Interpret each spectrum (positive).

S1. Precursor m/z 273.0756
95.0493   175 [C6H7O+ loss of C9H6O4], 107.0493   318 [C7H7O+ loss of C8H6O4], 123.0442   1000 [C7H7O2+ loss of C8H6O3], 151.0392   291 [C8H7O3+ loss of C7H6O2], 153.0187   110 [C7H5O4+ loss of C8H8O], 179.0341   467 [C9H7O4+ loss of C6H6O], 223.1172   44, 227.0709   163 [C14H11O3+ loss of CH2O2], 241.1278   52, 255.0654   260 [C15H11O4+ loss of H2O], 273.0758   862 [C15H13O5+ (precursor)]
Interpretation: [M+H]+ of C15H12O5; best candidate, uncertain: BIDD:ER0071, O=C1c2c(O)cc(O)cc2OCC1c1ccc(O)cc1. (p = 0.53). Retention time: 4.0 min.
Chance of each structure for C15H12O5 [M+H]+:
BIDD:ER0071, O=C1c2c(O)cc(O)cc2OCC1c1ccc(O)cc1, p=0.53
6-Hydroxydihydrodaidzein, O=C1c2cc(O)c(O)cc2OCC1c1ccc(O)cc1, p=0.18
8-Hydroxydihydrodaidzein, O=C1c2ccc(O)c(O)c2OCC1c1ccc(O)cc1, p=0.05
7,8-dihydroxy-3-(4-hydroxyphenyl)-3,4-dihydrochromen-2-one, O=C1Oc2c(ccc(O)c2O)CC1c1ccc(O)cc1, p=0.04
something else, p=0.20

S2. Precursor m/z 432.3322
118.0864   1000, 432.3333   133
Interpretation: Low-mass fragments fit 118.0864 C5H12NO2+. Candidate ion formulas, none certain: C23H46NO6+ (score 0.83, explains 77%). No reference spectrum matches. Retention time: 4.0 min.

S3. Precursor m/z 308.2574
60.0449   130, 67.0547   87 [C5H7+], 69.0703   115 [C5H9+], 81.0701   224 [C6H9+], 82.0654   313, 83.0859   135 [C6H11+], 84.0809   91, 91.0543   121 [C7H7+], 93.0700   222 [C7H9+], 94.0654   166, 95.0490   86 [C6H7O+], 95.0856   171 [C7H11+], 97.1012   138 [C7H13+], 105.0699   101 [C8H9+], 107.0857   181 [C8H11+], 109.0648   95 [C7H9O+ loss of C12H25NO], 109.1012   105 [C8H13+ loss of C11H21NO2], 110.0601   125, 112.0760   131, 121.1014   114 [C9H13+ loss of C10H21NO2], 133.1013   102 [C10H13+ loss of C9H21NO2], 137.0599   132 [C8H9O2+ loss of C11H25N], 145.1015   92 [C11H13+ loss of C8H21NO2], 263.0821   465, 281.0919   168, 290.2113   89, 290.2476   116 [C19H32NO+ loss of H2O], 308.2582   1000 [C19H34NO2+ (precursor)]
Interpretation: The ion is C19H34NO2+. This scan alone may not settle the call. (p = 0.91). Retention time: 3.9 min.

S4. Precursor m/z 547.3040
84.0809   49 [C5H10N+], 86.0965   157 [C5H12N+], 95.0491   44 [C6H7O+], 95.0856   51 [C7H11+], 105.0701   129 [C8H9+], 107.0856   45 [C8H11+], 119.0854   53 [C9H11+], 120.0808   49 [C8H10N+], 126.0220   1000 [C2H8NO3S+], 135.1170   41 [C10H15+], 145.1011   73 [C11H13+], 159.1169   75 [C12H15+], 161.1327   43 [C12H17+], 177.1268   50 [C12H17O+], 208.0641   177 [C7H14NO4S+], 305.2291   49 [C20H33S+], 323.2363   221, 351.2326   131, 369.2440   140, 387.2535   578 [C24H35O4+ loss of C2H12N2O4S], 448.2534   224 [C25H38NO4S+ loss of CH9NO4], 466.2617   137 [C25H40NO5S+ loss of CH7NO3], 476.2484   183 [C26H38NO5S+ loss of H9NO3], 477.2512   52, 494.2579   327 [C26H40NO6S+ loss of 2 H2O + NH3], 512.2682   652 [C26H42NO7S+ loss of H2O + NH3], 513.2726   42
Interpretation: Tentative composition C26H47N2O8S+. Another ion of the same compound would help confirm this. (p = 0.63). Retention time: 3.9 min.

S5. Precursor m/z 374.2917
70.0654   109 [C4H8N+], 81.0701   121 [C6H9+], 88.0758   1000 [C4H10NO+], 93.0700   96 [C7H9+], 95.0492   73 [C6H7O+], 95.0858   72 [C7H11+], 105.0701   82 [C8H9+], 107.0857   98 [C8H11+], 109.1014   88 [C8H13+], 121.1012   84 [C9H13+], 123.1170   59 [C9H15+], 156.0770   191, 188.1651   386 [C10H22NO2+ loss of C10H18O3], 219.1745   264, 333.0627   101, 355.2621   67, 374.2901   133 [C20H40NO5+ (precursor)]
Interpretation: Tentative composition C20H40NO5+. This scan alone may not settle the call. (p = 0.73). Retention time: 4.0 min.

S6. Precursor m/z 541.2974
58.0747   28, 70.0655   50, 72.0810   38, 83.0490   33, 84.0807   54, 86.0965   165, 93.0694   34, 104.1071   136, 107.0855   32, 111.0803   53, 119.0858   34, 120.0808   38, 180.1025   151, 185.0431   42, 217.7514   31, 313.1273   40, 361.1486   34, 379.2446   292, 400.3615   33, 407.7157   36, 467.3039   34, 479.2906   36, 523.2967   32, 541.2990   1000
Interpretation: Precursor loses C6H10O5 to 379.2446. Low-mass fragments fit 120.0808 C8H10N+, 119.0858 C9H11+, 107.0855 C8H11+, 104.1071 C5H14NO+, 93.0694 C7H9+, 86.0965 C5H12N+, 84.0807 C5H10N+, 72.0810 C4H10N+, 70.0655 C4H8N+. Formula: undetermined. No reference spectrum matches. Retention time: 3.9 min.

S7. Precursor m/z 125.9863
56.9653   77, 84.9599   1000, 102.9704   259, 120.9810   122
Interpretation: Probably not a sample metabolite as such: calcium adduct ion, CaC3H4NO2+. (p = 0.65). Retention time: 4.0 min.

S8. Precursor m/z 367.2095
59.0497   17 [C3H7O+], 62.0607   11, 69.0703   9 [C5H9+], 70.0654   10, 81.0701   35 [C6H9+], 83.0857   10 [C6H11+], 86.0966   10, 93.0699   11 [C7H9+], 95.0857   18 [C7H11+], 105.0699   13 [C8H9+], 107.0857   10 [C8H11+], 123.0802   9 [C8H11O+], 137.0596   170 [C8H9O2+], 145.1019   10 [C11H13+], 147.1159   9, 163.0757   85 [C10H11O2+], 177.0914   79 [C11H13O2+ loss of C9H18O4], 180.1018   13, 189.0903   15 [C12H13O2+ loss of C8H18O4], 192.1030   11, 236.0914   13, 261.1848   38 [C17H25O2+ loss of C3H6O4], 279.1487   50, 289.1791   178 [C18H25O3+ loss of C2H6O3], 307.1888   80, 349.2015   35 [C20H29O5+ loss of H2O], 349.2476   11, 367.2097   1000 [C20H31O6+ (precursor)]
Interpretation: Tentative composition C20H31O6+. This scan alone may not settle the call. (p = 0.67). Retention time: 3.9 min.

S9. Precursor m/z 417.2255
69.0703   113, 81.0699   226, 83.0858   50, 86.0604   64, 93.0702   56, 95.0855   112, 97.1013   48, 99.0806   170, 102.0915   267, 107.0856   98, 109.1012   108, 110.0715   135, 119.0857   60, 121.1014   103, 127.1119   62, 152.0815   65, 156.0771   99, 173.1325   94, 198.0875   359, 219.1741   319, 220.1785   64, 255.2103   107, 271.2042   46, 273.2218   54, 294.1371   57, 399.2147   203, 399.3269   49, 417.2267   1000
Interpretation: Precursor loses H2O to 399.2147. Low-mass fragments fit 173.1325 C13H17+, 152.0815 C7H10N3O+, 127.1119 C8H15O+, 121.1014 C9H13+, 119.0857 C9H11+, 109.1012 C8H13+, 107.0856 C8H11+, 102.0915 C5H12NO+, 99.0806 C6H11O+, 97.1013 C7H13+, 95.0855 C7H11+, 93.0702 C7H9+, 86.0604 C4H8NO+, 83.0858 C6H11+, 81.0699 C6H9+, 69.0703 C5H9+. Candidate ion formulas, none certain: C20H29N6O4+ (score 0.10, explains 100%). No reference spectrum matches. Retention time: 4.0 min.

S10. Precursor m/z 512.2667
67.0546   60 [C5H7+], 70.0655   109 [C4H8N+], 81.0702   82 [C6H9+], 84.0809   77 [C5H10N+], 86.0967   102 [C5H12N+], 93.0700   100 [C7H9+], 95.0858   113 [C7H11+], 105.0700   103 [C8H9+], 107.0858   76 [C8H11+], 109.1015   69 [C8H13+], 110.0705   63, 119.0858   94 [C9H11+], 121.1014   94 [C9H13+], 126.0221   1000 [C2H8NO3S+], 131.0853   73 [C10H11+], 133.1016   81 [C10H13+], 135.1170   89 [C10H15+], 143.9103   61, 147.1166   112 [C11H15+], 159.1175   95 [C12H15+], 171.1178   62 [C13H15+], 180.1021   90 [C10H14NO2+], 208.0653   167, 323.2364   61 [C23H31O+ loss of C3H11NO6S], 351.2345   68 [C21H35O2S+ loss of C5H7NO5], 387.2568   80 [C21H39O4S+ loss of C5H3NO3], 448.2541   87 [C25H38NO4S+ loss of CH2O2 + H2O], 476.2451   61 [C26H38NO5S+ loss of 2 H2O]
Interpretation: Ion C26H42NO7S+, likely [M+H]+ of C26H41NO7S; structure open. (p = 0.86). Retention time: 3.9 min.

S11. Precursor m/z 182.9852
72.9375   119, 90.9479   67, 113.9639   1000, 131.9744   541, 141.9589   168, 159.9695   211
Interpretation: Likely inorganic or metal-containing ion. (p = 0.80). Retention time: 3.9 min.

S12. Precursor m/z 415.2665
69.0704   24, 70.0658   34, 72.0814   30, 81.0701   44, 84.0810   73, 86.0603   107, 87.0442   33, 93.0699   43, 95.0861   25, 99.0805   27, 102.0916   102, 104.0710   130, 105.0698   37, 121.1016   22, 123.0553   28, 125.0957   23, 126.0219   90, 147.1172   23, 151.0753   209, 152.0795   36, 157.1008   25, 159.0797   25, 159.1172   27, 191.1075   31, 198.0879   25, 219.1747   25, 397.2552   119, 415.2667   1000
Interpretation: Precursor loses H2O to 397.2552. Low-mass fragments fit 159.1172 C12H15+, 157.1008 C12H13+, 147.1172 C11H15+, 121.1016 C9H13+, 105.0698 C8H9+, 104.0710 C4H10NO2+, 102.0916 C5H12NO+, 99.0805 C6H11O+, 95.0861 C7H11+, 93.0699 C7H9+, 87.0442 C4H7O2+, 86.0603 C4H8NO+, 84.0810 C5H10N+, 81.0701 C6H9+, 72.0814 C4H10N+, 70.0658 C4H8N+, 69.0704 C5H9+. Formula: undetermined. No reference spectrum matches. Retention time: 4.0 min.

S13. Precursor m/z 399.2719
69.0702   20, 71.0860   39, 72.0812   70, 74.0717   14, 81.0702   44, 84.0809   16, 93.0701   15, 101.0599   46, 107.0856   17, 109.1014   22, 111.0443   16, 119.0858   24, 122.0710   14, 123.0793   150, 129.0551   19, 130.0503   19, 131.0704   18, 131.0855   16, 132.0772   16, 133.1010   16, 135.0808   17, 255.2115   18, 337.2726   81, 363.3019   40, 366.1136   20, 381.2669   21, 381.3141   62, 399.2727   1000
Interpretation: Low-mass fragments fit 135.0808 C9H11O+, 133.1010 C10H13+, 131.0855 C10H11+, 131.0704 C6H11O3+, 130.0503 C5H8NO3+, 129.0551 C6H9O3+, 122.0710 C6H8N3+, 119.0858 C9H11+, 111.0443 C6H7O2+, 109.1014 C8H13+, 107.0856 C8H11+, 101.0599 C5H9O2+, 93.0701 C7H9+, 84.0809 C5H10N+, 81.0702 C6H9+, 74.0717 C2H8N3+, 72.0812 C4H10N+, 71.0860 C5H11+, 69.0702 C5H9+. Formula: undetermined. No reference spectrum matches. Retention time: 4.0 min.

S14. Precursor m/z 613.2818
86.0966   58 [C5H12N+], 126.0221   456 [C2H8NO3S+], 147.1170   54 [C11H15+], 159.1170   65 [C12H15+], 199.1482   73 [C15H19+], 202.0840   126, 208.0639   107 [C7H14NO4S+], 209.1327   151, 213.1644   59 [C16H21+], 227.1437   139 [C16H19O+], 227.1785   65 [C17H23+], 241.1955   43 [C18H25+], 313.1521   63, 319.2419   240, 321.1573   77, 325.1517   68 [C14H29O4S2+], 337.2525   497, 338.2553   53, 365.1479   420, 366.1524   66, 462.2679   1000 [C22H40NO9+ loss of C4H9NOS2], 463.2708   147, 480.2787   319 [C22H42NO10+ loss of C4H7NS2], 481.2821   49, 490.2320   62 [C23H40NO6S2+ loss of C3H9NO4], 498.2892   156, 516.2985   86 [C26H46NO7S+ loss of H3NO3S]
Interpretation: [M+NH4]+ of C26H45NO10S2; a weak lead is 3-Sulfocholyltaurine, CC(CCC(=O)NCCS(=O)(=O)O)C1CCC2C3C(O)CC4CC(OS(=O)(=O)O)CCC4(C)C3CC(O)C12C or something close to it. Likely class: Steroids and steroid derivatives. This scan alone may not settle the call. (p = 0.52). Retention time: 3.9 min.
Chance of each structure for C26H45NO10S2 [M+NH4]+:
3-Sulfocholyltaurine, CC(CCC(=O)NCCS(=O)(=O)O)C1CCC2C3C(O)CC4CC(OS(=O)(=O)O)CCC4(C)C3CC(O)C12C, p=0.25
CC(CCC(=O)NCCS(=O)(=O)O)C1CCC2C3C(OS(=O)(=O)O)CC4CC(O)CCC4(C)C3CC(O)C12C, p=0.12
CC(CCC(=O)NCCS(=O)(=O)O)C1CCC2C3C(O)CC4CC(O)CCC4(C)C3CC(OS(=O)(=O)O)C12C (in silico), p=0.03
something else, p=0.60

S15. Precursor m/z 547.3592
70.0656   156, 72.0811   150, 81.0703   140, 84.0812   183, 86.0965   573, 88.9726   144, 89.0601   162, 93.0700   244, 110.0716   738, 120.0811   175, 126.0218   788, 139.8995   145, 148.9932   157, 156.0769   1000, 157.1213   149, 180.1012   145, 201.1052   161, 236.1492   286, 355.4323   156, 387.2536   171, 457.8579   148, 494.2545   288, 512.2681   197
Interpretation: Low-mass fragments fit 156.0769 C6H10N3O2+, 120.0811 C8H10N+, 93.0700 C7H9+, 89.0601 C4H9O2+, 86.0965 C5H12N+, 84.0812 C5H10N+, 81.0703 C6H9+, 72.0811 C4H10N+, 70.0656 C4H8N+. Formula: undetermined. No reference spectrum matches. Retention time: 4.0 min.
